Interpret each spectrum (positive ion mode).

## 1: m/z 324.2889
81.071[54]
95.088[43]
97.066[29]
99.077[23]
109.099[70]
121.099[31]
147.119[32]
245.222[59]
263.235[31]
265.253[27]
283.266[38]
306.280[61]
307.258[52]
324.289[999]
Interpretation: The ion is C20H38NO2+. Retention time: 6.4 min.

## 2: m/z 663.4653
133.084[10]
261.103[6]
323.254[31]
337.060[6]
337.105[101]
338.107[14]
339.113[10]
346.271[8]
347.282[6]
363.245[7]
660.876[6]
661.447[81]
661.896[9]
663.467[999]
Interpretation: Tentative composition C33H68NaO11+. This ion alone may not settle the call. Retention time: 6.4 min.

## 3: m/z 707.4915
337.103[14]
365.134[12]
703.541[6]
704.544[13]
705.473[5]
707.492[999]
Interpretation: Tentative composition C35H72NaO12+. This ion alone may not settle the call. Retention time: 6.5 min.

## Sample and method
Species: Homo sapiens
Mass spectrometer: maXis
Material: feces
Data set: Danone fermentation study
